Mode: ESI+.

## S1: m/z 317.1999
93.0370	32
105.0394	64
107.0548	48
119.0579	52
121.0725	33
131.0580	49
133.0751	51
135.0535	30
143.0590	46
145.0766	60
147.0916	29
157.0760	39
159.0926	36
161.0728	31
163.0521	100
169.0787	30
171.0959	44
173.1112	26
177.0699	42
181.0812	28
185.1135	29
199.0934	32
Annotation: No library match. No confident formula. Small ions: 157.0760 C10H9N2+, 147.0916 C9H11N2+, 145.0766 C9H9N2+. Observed at 5.1 min.

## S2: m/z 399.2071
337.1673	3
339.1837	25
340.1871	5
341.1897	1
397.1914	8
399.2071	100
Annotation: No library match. Ranked ion formulas (unconfirmed): C17H37O6P2+ (score 0.21, explains 57%). Observed at 5.4 min.

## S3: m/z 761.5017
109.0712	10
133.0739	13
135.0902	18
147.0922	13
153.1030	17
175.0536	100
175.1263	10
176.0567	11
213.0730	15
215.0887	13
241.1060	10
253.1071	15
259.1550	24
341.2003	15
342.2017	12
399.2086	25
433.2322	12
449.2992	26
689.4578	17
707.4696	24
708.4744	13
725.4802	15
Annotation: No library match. No confident formula. Neutral losses: 2 H2O to 725.4802, 3 H2O to 707.4696. Small ions: 147.0922 C9H11N2+. Observed at 5.2 min.

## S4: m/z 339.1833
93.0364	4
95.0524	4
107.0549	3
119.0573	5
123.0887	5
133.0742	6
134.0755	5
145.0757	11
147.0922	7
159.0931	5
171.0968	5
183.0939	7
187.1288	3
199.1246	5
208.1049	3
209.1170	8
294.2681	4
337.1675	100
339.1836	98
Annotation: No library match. No confident formula. Small ions: 147.0922 C9H11N2+, 145.0757 C9H9N2+. Observed at 5.5 min.

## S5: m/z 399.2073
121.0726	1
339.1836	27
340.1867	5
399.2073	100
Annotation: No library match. Ranked ion formulas (unconfirmed): C22H33NaO3P+ (score 0.08, explains 53%). Observed at 5.4 min.

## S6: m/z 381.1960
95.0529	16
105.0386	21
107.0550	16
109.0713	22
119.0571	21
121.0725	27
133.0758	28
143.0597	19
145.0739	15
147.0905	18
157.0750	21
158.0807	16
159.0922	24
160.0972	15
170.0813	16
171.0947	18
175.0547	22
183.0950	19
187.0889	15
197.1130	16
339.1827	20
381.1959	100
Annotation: Best ion formula, uncertain: C19H22FN8+. This scan alone may not settle the call. Some main peaks are unassigned, so the spectrum may be mixed. Observed at 5.4 min.

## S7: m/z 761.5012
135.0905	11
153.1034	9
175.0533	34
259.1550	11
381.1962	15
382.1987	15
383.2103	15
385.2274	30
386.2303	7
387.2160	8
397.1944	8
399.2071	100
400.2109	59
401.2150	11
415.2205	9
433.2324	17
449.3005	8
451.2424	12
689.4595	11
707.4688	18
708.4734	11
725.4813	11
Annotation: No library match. No confident formula. Neutral losses: 3 H2O to 707.4688. Observed at 5.3 min.

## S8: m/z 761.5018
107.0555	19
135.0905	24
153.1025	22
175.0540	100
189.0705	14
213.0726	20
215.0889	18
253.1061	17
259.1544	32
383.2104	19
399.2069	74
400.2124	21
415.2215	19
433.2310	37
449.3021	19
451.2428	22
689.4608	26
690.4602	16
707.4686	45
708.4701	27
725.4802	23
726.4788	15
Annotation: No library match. No confident formula. Neutral losses: 2 H2O to 725.4802, 3 H2O to 707.4686. Small ions: 153.1025 C8H13N2O+. Observed at 5.2 min.

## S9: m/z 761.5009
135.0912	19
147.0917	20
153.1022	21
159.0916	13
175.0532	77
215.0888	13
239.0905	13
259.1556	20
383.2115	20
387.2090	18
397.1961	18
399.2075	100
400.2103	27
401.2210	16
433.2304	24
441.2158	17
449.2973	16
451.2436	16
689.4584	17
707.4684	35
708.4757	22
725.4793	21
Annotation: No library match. No confident formula. Neutral losses: 2 H2O to 725.4793, 3 H2O to 707.4684. Small ions: 159.0916 C10H11N2+, 153.1022 C8H13N2O+, 147.0917 C9H11N2+, 135.0912 C8H11N2+. Observed at 5.3 min.

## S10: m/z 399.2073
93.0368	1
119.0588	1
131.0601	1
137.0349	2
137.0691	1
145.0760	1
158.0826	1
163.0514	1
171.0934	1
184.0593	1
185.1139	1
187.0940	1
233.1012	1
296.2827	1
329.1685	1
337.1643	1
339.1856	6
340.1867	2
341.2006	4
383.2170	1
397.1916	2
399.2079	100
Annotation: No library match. No confident formula. Neutral losses: C2H4O2 to 339.1856. Small ions: 145.0760 C9H9N2+, 131.0601 C8H7N2+. Observed at 5.3 min.

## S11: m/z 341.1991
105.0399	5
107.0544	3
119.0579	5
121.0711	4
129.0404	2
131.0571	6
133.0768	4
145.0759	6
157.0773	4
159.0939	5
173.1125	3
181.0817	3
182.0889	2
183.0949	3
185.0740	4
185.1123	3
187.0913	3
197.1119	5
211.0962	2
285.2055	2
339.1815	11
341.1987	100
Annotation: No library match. No confident formula. Small ions: 145.0759 C9H9N2+. Observed at 5.3 min.

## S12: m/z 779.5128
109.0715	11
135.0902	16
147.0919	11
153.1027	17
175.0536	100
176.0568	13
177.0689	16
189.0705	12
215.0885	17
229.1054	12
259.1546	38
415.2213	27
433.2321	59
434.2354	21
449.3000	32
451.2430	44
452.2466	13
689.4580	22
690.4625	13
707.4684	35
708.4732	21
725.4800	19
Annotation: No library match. No confident formula. Neutral losses: 3 H2O to 725.4800. Small ions: 153.1027 C8H13N2O+, 147.0919 C9H11N2+. Observed at 5.4 min.

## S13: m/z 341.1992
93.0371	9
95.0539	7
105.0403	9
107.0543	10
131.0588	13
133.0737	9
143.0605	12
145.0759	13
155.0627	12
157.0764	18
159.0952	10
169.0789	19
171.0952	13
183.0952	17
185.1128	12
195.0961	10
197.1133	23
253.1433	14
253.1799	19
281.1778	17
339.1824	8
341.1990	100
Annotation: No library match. No confident formula. Neutral losses: C2H4O2 to 281.1778. Small ions: 157.0764 C10H9N2+, 145.0759 C9H9N2+, 143.0605 C9H7N2+. Observed at 5.3 min.

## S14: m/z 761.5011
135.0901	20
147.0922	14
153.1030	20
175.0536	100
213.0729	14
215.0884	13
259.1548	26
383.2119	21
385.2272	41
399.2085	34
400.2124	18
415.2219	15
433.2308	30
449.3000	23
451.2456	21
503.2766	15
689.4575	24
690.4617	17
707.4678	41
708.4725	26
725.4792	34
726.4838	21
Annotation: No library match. No confident formula. Neutral losses: 2 H2O to 725.4792, 3 H2O to 707.4678. Small ions: 147.0922 C9H11N2+. Observed at 5.4 min.

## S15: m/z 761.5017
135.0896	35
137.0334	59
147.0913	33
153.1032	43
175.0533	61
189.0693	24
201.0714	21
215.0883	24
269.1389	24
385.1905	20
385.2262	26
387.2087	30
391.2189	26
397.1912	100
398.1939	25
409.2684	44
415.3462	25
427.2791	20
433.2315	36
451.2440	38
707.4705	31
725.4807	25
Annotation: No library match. No confident formula. Neutral losses: 2 H2O to 725.4807, 3 H2O to 707.4705. Small ions: 147.0913 C9H11N2+. Observed at 5.2 min.

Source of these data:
Organism: Sarcophyton glaucum
Acquired on: maXis
Sample metadata: strain: S. glaucum clade F; material: soft coral crude extract; method: C18 reverse phase, ESI positive, maXis; extract: dichloromethane-methanol (1:1); setting: Short Drop-Off; latitude and longitude as deposited: 7.27 N, 134.53 E
Project: Sarcophyton coral samples from Palau
Repository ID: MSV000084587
